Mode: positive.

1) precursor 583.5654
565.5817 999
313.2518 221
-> Likely inorganic or metal-containing ion. (p = 0.65). It comes off at 65.2 min.

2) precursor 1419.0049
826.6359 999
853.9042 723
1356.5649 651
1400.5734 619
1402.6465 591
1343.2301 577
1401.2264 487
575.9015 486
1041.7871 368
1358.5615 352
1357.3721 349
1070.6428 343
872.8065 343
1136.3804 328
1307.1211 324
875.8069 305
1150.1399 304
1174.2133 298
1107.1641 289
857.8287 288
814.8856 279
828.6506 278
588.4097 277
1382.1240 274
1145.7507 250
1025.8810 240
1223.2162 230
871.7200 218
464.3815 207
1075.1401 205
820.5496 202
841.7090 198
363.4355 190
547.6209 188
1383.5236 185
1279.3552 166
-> Ion formula probably C77H146NO17P2+. Much of the strong signal is not assigned to this ion. It comes off at 65.4 min.

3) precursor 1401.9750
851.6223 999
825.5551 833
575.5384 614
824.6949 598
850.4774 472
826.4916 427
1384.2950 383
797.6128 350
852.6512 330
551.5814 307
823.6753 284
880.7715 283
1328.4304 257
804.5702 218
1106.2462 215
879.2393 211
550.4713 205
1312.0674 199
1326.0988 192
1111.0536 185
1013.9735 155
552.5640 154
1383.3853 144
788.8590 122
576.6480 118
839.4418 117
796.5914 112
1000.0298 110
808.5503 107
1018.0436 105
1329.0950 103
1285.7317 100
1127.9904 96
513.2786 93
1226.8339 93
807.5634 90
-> Ion formula probably C77H143O17P2+. Another ion of the same compound would help confirm this. Much of the strong signal is not assigned to this ion. It comes off at 65.5 min.

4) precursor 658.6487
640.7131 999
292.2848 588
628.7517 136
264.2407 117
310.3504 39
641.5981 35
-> Composition C44H84NO2+; not identified further. This scan alone may not settle the call. Much of the strong signal is not assigned to this ion. It comes off at 65.5 min.

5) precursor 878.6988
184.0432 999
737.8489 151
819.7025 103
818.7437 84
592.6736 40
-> Ion formula probably C52H97NO7P+. (p = 0.59). It comes off at 65.6 min.
Annotated peaks: 592.6736: C41H86N+

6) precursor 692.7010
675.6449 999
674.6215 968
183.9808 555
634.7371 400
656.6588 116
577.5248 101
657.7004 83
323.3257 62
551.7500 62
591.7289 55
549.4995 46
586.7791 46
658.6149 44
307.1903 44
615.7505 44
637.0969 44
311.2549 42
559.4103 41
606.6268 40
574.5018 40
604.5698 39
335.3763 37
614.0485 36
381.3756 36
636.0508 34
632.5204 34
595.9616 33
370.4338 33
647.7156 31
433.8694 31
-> Likely inorganic or metal-containing ion. (p = 0.65). It comes off at 65.6 min.

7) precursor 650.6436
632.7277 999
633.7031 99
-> Composition C42H84NO3+; not identified further. This scan alone may not settle the call. It comes off at 65.6 min.

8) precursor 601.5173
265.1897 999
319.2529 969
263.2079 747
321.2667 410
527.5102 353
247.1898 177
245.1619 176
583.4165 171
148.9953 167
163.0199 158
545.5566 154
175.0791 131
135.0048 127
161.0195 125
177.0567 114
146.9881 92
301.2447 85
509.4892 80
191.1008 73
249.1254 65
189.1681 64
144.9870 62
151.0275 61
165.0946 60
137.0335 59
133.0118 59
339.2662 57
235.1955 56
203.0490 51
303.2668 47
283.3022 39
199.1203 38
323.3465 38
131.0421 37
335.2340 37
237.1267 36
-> Ion formula probably C39H69O4+. This scan alone may not settle the call. It comes off at 65.8 min.

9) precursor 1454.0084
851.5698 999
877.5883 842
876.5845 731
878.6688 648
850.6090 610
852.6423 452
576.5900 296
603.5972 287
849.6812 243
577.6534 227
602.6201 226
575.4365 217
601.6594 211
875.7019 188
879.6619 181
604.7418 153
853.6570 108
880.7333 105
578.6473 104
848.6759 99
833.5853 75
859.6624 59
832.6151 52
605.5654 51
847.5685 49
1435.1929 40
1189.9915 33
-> Ion formula probably C81H147O17P2+. Another ion of the same compound would help confirm this. Much of the strong signal is not assigned to this ion. It comes off at 65.9 min.

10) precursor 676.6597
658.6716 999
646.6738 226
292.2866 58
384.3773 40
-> Ion formula probably C44H86NO3+. Much of the strong signal is not assigned to this ion. It comes off at 66.1 min.

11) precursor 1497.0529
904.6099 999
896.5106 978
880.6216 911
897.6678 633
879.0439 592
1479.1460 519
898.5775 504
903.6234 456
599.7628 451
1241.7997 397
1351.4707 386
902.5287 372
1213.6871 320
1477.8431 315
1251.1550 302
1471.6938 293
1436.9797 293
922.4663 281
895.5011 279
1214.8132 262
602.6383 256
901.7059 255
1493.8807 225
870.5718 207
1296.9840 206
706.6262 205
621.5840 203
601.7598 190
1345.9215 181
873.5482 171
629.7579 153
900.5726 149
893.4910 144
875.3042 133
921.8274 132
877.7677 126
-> Ion formula probably C83H152NO17P2+. Much of the strong signal is not assigned to this ion. It comes off at 66.2 min.

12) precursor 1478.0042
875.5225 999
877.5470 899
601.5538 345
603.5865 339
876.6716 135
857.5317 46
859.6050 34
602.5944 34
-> Ion formula probably C81H148NaO17P2+. This scan alone may not settle the call. Much of the strong signal is not assigned to this ion. It comes off at 66.6 min.

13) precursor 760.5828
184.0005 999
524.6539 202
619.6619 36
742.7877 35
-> Tentatively the lipid PC 34:1 (C42H82NO8P, [M+H]+). (p = 0.69). It comes off at 66.7 min.
Annotated peaks: 184.0005: C3H7NO6P+

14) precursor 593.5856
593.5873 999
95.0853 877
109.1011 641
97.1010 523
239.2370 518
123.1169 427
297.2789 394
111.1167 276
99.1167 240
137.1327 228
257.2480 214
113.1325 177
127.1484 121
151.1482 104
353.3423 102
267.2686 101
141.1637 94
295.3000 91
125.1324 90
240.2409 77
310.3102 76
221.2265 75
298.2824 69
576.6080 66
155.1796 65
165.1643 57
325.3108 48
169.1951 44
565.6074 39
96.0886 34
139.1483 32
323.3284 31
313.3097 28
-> Ion formula probably C39H77O3+. This scan alone may not settle the call. (p = 0.68). It comes off at 66.8 min.
Annotated peaks: 95.0853: C7H11+; 97.1010: C7H13+; 99.1167: C7H15+; 109.1011: C8H13+; 111.1167: C8H15+; 113.1325: C8H17+; 123.1169: C9H15+; 125.1324: C9H17+; 127.1484: C9H19+; 137.1327: C10H17+; 141.1637: C10H21+; 151.1482: C11H19+; 155.1796: C11H23+; 165.1643: C12H21+; 169.1951: C12H25+; 221.2265: C16H29+; 239.2370: C16H31O+; 257.2480: C16H33O2+; 267.2686: C18H35O+; 295.3000: C20H39O+; 297.2789: C19H37O2+; 325.3108: C21H41O2+; 353.3423: C23H45O2+; 593.5873: precursor

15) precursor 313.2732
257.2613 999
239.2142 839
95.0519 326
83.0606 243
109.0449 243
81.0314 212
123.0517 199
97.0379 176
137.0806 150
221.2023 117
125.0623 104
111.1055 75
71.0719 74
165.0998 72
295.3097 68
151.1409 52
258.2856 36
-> Composition C19H37O3+; not identified further. This scan alone may not settle the call. It comes off at 66.8 min.

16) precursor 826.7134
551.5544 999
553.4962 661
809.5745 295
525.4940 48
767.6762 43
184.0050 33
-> Composition C49H96NO8+; not identified further. This scan alone may not settle the call. Much of the strong signal is not assigned to this ion. It comes off at 66.8 min.

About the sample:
Sample origin: Homo sapiens
MS platform: LTQ Orbitrap Velos
Run details: material: Calu-3 2B4 cells; method: lipidomics, positive mode; treatment: MERS-CoV expressing RFP infection; time: 0 hours
Project: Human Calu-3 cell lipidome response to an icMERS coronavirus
